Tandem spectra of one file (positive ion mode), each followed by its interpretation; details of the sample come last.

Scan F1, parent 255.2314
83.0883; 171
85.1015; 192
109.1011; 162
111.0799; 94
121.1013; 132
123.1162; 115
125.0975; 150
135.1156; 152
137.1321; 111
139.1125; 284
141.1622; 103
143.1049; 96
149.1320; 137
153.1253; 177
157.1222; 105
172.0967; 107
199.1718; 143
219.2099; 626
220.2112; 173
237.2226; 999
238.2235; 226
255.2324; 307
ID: Peaks explained: 219.2099 C16H27+, 135.1156 C10H15+, 109.1011 C8H13+, 85.1015 C6H13+. The ion is C16H31O2+. RT 7.6 min.

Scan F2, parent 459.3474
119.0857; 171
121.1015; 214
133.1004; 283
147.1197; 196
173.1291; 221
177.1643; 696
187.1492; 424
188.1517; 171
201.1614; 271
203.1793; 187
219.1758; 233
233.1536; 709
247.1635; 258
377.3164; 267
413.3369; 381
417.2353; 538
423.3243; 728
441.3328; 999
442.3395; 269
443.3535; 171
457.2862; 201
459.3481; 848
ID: The ion is C29H47O4+. This scan alone may not settle the call. RT 7.7 min.

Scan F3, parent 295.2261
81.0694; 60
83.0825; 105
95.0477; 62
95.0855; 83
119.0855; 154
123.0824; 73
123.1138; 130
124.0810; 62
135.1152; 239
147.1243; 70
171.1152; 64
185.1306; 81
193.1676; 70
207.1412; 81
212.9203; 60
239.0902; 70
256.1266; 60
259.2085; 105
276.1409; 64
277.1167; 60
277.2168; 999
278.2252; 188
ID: Fragment formulas: 119.0855 C9H11+, 95.0855 C7H11+, 81.0694 C6H9+. The ion is C18H31O3+. RT 7.8 min.

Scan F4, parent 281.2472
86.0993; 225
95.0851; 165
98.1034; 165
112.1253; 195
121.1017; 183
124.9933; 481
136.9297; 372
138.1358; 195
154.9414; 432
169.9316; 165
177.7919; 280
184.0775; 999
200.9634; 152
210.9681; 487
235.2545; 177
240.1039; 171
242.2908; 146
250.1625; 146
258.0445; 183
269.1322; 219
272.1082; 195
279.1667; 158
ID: The ion is C18H33O2+. This scan alone may not settle the call. Much of the strong signal is not assigned to this ion. RT 7.7 min.

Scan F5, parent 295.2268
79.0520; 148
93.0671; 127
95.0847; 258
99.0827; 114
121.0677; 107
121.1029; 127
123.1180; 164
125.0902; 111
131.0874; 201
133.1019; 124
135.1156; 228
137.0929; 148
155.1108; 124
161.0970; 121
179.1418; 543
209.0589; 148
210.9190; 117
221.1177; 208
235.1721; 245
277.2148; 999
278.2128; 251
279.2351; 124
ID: Fragments: 277.2148 C18H29O2+, 179.1418 C12H19O+, 95.0847 C7H11+. Tentatively the lipid FA 18:3;O (C18H30O3, [M+H]+). RT 7.8 min.

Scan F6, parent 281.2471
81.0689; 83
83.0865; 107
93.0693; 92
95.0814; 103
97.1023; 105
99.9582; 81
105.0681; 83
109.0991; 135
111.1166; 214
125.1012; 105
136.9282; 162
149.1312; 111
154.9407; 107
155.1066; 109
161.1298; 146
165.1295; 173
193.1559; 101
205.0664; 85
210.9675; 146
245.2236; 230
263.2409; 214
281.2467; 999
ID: The ion is C18H33O2+. RT 7.7 min.

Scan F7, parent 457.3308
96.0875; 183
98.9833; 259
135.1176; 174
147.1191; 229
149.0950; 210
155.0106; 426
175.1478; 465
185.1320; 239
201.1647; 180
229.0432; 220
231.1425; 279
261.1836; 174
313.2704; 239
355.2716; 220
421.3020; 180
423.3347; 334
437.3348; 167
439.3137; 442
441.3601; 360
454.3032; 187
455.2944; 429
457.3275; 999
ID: The ion is C29H45O4+. Much of the strong signal is not assigned to this ion. RT 7.6 min.

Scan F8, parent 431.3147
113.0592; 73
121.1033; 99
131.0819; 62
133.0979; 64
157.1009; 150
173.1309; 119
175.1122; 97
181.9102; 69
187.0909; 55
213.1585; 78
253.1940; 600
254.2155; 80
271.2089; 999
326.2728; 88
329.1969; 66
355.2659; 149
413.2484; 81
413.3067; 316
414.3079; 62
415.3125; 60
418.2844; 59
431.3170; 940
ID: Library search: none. No confident formula. Small ions: 157.1009 C12H13+, 113.0592 C6H9O2+. RT 7.6 min.

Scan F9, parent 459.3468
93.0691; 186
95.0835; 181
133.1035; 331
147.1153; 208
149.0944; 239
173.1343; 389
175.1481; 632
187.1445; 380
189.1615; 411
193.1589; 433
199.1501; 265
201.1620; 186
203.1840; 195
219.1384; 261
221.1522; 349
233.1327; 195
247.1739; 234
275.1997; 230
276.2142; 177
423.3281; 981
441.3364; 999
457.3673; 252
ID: Main product ions: 441.3364 C29H45O3+, 221.1522 C14H21O2+, 193.1589 C13H21O+, 175.1481 C13H19+. The ion is C29H47O4+. RT 7.6 min.

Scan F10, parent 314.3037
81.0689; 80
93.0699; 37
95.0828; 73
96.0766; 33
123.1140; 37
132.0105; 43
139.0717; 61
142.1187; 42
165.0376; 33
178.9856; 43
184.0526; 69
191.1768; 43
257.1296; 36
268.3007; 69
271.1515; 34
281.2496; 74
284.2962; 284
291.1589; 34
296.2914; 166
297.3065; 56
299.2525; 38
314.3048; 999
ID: The ion is C19H40NO2+. This scan alone may not settle the call. RT 7.7 min.

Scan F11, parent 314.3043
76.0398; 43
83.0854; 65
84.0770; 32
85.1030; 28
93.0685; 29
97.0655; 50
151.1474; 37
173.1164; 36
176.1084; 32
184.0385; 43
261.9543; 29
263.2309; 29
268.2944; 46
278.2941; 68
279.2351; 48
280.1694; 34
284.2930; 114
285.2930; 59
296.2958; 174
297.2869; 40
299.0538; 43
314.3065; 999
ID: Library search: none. No confident formula. Mass differences fit CH2O to 284.2930. Small ions: 83.0854 C6H11+, 76.0398 C2H6NO2+. RT 7.7 min.

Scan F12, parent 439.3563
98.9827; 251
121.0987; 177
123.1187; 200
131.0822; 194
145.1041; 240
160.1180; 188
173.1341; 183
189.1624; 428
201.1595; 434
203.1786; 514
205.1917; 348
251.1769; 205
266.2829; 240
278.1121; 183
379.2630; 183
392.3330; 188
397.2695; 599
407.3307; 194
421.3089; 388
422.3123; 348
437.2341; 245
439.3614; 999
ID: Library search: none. No confident formula. Mass differences fit CH4O to 407.3307. RT 7.6 min.

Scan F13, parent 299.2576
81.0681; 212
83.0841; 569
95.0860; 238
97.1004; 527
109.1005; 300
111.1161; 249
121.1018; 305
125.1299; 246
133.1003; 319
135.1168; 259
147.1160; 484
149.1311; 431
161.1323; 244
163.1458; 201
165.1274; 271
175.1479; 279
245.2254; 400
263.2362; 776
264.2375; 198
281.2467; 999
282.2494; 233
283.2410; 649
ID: The ion is C18H35O3+. RT 7.7 min.

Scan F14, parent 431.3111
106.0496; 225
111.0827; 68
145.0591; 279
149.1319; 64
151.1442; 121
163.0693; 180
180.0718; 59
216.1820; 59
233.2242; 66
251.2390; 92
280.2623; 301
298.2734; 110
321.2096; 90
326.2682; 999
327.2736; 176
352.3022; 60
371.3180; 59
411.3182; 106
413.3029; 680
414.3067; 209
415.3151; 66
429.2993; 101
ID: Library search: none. No confident formula. Small ions: 149.1319 C11H17+, 106.0496 C3H8NO3+. RT 7.6 min.

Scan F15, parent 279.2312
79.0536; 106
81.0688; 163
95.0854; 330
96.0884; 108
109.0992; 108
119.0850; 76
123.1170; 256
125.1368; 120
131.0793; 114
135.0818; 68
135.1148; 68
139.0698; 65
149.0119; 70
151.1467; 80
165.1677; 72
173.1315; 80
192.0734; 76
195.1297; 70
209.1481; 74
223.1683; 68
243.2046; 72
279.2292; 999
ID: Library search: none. No confident formula. Mass differences fit C4H8 to 223.1683. Small ions: 123.1170 C9H15+, 95.0854 C7H11+, 79.0536 C6H7+. RT 7.6 min.

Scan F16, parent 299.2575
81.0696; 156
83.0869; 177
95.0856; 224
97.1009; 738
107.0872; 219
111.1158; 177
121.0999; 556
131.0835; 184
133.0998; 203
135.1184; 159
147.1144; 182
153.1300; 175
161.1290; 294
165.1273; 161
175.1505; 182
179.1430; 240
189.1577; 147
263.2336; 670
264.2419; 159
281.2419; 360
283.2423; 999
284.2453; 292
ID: Fragments: 121.0999 C9H13+, 97.1009 C7H13+. The ion is C18H35O3+. Much of the strong signal is not assigned to this ion. RT 7.7 min.

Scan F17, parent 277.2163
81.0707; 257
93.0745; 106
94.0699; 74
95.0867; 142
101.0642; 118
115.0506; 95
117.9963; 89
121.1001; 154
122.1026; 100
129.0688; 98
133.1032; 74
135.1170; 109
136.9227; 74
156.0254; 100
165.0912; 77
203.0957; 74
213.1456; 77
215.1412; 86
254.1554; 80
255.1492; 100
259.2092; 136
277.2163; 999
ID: Fragment formulas: 135.1170 C10H15+, 129.0688 C10H9+, 121.1001 C9H13+. Best ion formula, uncertain: C18H29O2+. RT 7.8 min.

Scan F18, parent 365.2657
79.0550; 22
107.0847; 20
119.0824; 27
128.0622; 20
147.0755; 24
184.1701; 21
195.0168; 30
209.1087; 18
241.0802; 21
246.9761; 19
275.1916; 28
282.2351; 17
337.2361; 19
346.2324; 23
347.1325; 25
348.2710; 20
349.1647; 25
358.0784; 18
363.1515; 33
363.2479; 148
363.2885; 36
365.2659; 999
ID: The ion is C20H38NaO4+. Another ion of the same compound would help confirm this. RT 7.8 min.

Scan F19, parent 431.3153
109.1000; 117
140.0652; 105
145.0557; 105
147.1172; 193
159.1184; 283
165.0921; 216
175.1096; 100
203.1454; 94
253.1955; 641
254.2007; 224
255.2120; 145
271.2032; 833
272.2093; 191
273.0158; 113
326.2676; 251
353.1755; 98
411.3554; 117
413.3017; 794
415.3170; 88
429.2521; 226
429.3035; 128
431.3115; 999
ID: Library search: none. No confident formula. Small ions: 147.1172 C11H15+. RT 7.7 min.

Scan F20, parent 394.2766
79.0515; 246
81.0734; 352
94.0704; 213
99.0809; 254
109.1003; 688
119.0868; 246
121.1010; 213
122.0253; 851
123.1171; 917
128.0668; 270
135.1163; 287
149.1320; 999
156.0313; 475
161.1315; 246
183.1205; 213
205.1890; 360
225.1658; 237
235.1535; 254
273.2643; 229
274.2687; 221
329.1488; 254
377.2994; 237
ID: Best ion formula, uncertain: C23H40NO2S+. RT 7.7 min.

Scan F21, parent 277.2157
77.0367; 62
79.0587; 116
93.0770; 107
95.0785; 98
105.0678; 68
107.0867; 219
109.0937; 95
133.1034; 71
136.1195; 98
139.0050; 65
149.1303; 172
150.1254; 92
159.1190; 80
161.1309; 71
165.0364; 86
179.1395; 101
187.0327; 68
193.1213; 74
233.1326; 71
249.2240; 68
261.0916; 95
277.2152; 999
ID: Best ion formula, uncertain: C18H29O2+. RT 7.8 min.

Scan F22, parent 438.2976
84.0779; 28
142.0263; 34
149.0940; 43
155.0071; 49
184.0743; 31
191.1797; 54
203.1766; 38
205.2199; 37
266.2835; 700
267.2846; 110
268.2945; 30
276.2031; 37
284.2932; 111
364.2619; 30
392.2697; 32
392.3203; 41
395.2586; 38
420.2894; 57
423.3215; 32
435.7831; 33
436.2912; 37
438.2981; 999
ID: Tentatively the lipid LPE O-16:1 (C21H44NO6P, [M+H]+). RT 7.8 min.

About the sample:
Sample origin: Mus musculus
Mass spectrometer: maXis
Sample: health: autism spectrum disorder model
Project: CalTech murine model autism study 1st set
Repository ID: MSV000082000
